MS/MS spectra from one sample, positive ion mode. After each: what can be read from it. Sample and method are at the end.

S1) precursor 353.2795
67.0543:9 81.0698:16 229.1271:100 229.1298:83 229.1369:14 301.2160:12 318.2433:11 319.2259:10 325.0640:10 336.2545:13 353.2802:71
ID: Mass differences fit H2O + NH3 to 318.2433. Fragments with one fitting formula: 81.0698 C6H9+, 67.0543 C5H7+. CE 30.

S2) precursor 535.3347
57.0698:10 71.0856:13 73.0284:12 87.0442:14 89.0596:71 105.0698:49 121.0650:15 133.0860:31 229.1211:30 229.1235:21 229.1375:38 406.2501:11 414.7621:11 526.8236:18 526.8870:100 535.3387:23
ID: Fragments with one fitting formula: 133.0860 C6H13O3+, 121.0650 C8H9O+, 105.0698 C8H9+, 89.0596 C4H9O2+, 87.0442 C4H7O2+, 73.0284 C3H5O2+, 71.0856 C5H11+, 57.0698 C4H9+. CE 30.

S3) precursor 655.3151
83.0490:24[C5H7O+] 91.0541:1 129.0698:2[C10H9+] 141.0698:1 147.0804:2[C10H11O+] 147.1168:3[C11H15+] 175.0154:11[C6H8O4P+] 181.0260:22[C5H10O5P+] 227.0467:8[C10H12O4P+] 229.1227:1 229.1262:2 229.1299:2 229.1350:2 229.1400:1 231.0778:1 239.0468:1 257.0573:3[C11H14O5P+] 283.1092:5[C14H20O4P+] 313.1198:22[C15H22O5P+] 331.1304:1 369.1824:14[C19H30O5P+] 487.1277:8[C21H29O9P2+ (loss of C12H24)] 543.1902:32[C25H37O9P2+ (loss of C8H16)] 599.2526:39[C29H45O9P2+ (loss of C4H8)] 655.3150:100[precursor]
ID: Best ion formula, uncertain: C33H53O9P2+. CE 30.
Structure candidates for C33H52O9P2 [M+H]+, most likely first: CC(C)(C)c1ccc(OP(=O)(O)OCC2(CO)COP(=O)(Oc3ccc(C(C)(C)C)cc3C(C)(C)C)OC2)c(C(C)(C)C)c1 (in silico): 13% | other: 87%

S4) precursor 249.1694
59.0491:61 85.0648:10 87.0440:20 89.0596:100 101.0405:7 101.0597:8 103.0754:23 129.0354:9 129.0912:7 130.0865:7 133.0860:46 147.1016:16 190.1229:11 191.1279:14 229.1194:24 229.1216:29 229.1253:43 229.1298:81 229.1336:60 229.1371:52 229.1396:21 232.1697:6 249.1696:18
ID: Best ion formula, uncertain: C12H25O5+. Some main peaks are unassigned, so the spectrum may be mixed. CE 30.

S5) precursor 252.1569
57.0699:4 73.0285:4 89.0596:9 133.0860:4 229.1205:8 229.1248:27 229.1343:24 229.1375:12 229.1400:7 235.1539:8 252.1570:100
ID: Fragments with one fitting formula: 133.0860 C6H13O3+, 89.0596 C4H9O2+, 73.0285 C3H5O2+, 57.0699 C4H9+. CE 30.

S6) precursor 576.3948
64.0445:4 73.0284:2[C3H5O2+] 86.0965:3 87.0440:7[C4H7O2+] 89.0596:50[C4H9O2+] 101.0596:5[C5H9O2+] 103.0753:8[C5H11O2+] 130.0859:2 133.0859:19[C6H13O3+] 147.1015:9[C7H15O3+] 177.1122:3[C8H17O4+] 191.1277:4[C9H19O4+] 229.1063:2 229.1178:6 229.1216:7 229.1295:21 229.1348:19 229.1382:9 229.1504:2 559.3682:45[C26H55O12+ (loss of NH3)] 576.3950:100[precursor]
ID: Best ion formula, uncertain: C26H58NO12+. The call may need more than this one scan. CE 30.
Structure candidates for C26H54O12 [M+NH4]+, most likely first: COCCOCCOCCOCCOCCOCCOCCOCCOCCOCCOCCOC(C)C: 5% | CCCOCCOCCOCCOCCOCCOCCOCCOCCOCCOCCOCCOC: 5% | other: 90%

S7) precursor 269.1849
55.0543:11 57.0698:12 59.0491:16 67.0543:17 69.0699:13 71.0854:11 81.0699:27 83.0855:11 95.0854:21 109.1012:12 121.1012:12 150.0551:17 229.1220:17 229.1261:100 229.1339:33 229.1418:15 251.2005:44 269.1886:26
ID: Fragments with one fitting formula: 121.1012 C9H13+, 109.1012 C8H13+, 95.0854 C7H11+, 83.0855 C6H11+, 81.0699 C6H9+, 71.0854 C5H11+, 69.0699 C5H9+, 67.0543 C5H7+, 59.0491 C3H7O+, 57.0698 C4H9+, 55.0543 C4H7+. CE 30.

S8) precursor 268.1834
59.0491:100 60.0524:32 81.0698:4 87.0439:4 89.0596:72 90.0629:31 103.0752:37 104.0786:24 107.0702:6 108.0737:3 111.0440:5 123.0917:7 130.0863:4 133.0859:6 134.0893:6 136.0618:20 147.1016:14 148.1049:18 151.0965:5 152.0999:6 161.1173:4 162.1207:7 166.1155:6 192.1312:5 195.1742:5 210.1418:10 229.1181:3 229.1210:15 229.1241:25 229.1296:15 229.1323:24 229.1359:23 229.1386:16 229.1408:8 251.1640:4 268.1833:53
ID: The ion is C12H27O6+. What was isolated is the M+1 isotope of that ion. CE 30.

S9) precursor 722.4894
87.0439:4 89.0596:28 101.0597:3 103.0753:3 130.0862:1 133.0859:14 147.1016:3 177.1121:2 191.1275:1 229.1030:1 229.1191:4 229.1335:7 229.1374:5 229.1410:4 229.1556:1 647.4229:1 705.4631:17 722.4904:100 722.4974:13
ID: Mass differences fit NH3 to 705.4631. Fragments with one fitting formula: 147.1016 C7H15O3+, 133.0859 C6H13O3+, 103.0753 C5H11O2+, 101.0597 C5H9O2+, 89.0596 C4H9O2+, 87.0439 C4H7O2+. CE 30.

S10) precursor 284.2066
57.0698:10[C4H9+] 58.0650:3 59.0491:34[C3H7O+] 60.0807:28[C3H10N+] 71.0855:5[C5H11+] 72.0808:13[C4H10N+] 89.0596:40[C4H9O2+ (loss of C8H21NO4)] 103.0753:17[C5H11O2+ (loss of C7H19NO4)] 107.0703:2 130.0651:3 133.0859:6[C6H13O3+ (loss of C6H17NO3)] 147.1017:8[C7H15O3+ (loss of C5H15NO3)] 161.1173:4 229.1188:9 229.1215:18 229.1253:35 229.1299:41 229.1349:34 229.1378:24 229.1407:12 267.1802:100[C12H27O6+ (loss of NH3)]
ID: Best ion formula, uncertain: C12H30NO6+. CE 30.
Structure candidates for C12H26O6 [M+NH4]+, most likely first: 2,5,8,11,14,17-Hexaoxaoctadecane, COCCOCCOCCOCCOCCOC: 16% | other: 84%

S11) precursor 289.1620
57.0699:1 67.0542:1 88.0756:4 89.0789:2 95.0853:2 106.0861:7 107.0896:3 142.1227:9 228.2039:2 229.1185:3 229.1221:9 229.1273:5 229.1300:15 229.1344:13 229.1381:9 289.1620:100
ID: The ion is C12H26NaO6+. This ion alone may not settle the call. CE 30.

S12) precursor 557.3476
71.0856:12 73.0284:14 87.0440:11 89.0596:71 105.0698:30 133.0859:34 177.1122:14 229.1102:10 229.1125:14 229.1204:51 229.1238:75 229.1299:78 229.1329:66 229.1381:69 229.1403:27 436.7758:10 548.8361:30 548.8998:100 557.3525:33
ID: Fragments with one fitting formula: 133.0859 C6H13O3+, 105.0698 C8H9+, 89.0596 C4H9O2+, 87.0440 C4H7O2+, 73.0284 C3H5O2+, 71.0856 C5H11+. CE 30.

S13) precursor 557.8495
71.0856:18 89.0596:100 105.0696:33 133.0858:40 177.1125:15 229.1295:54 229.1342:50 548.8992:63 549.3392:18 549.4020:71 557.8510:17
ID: Fragments with one fitting formula: 133.0858 C6H13O3+, 105.0696 C8H9+, 89.0596 C4H9O2+, 71.0856 C5H11+. CE 30.

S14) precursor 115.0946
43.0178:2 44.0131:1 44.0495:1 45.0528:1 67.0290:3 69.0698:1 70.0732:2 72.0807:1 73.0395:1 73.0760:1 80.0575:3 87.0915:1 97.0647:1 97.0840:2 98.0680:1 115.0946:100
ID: Mass differences fit NH3 to 98.0680, H2O to 97.0840, H2O + NH3 to 80.0575, CH3NO to 70.0732. CE 30.

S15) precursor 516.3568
57.0698:14[C4H9+] 59.0491:31[C3H7O+] 73.0283:13[C3H5O2+] 85.1009:12[C6H13+] 87.0439:16[C4H7O2+] 89.0596:78[C4H9O2+] 101.0594:12[C5H9O2+] 112.1119:35 133.0859:37[C6H13O3+] 147.1013:15[C7H15O3+] 158.1175:65[C8H16NO2+] 229.1297:65 313.2735:100 499.3106:19 507.8414:19
ID: Best ion formula, uncertain: C24H54NO8S+. The call may need more than this one scan. CE 30.

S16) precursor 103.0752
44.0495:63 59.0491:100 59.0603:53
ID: Likely formula C5H10O2 ([M+H]+, ion C5H11O2+). CE 30.
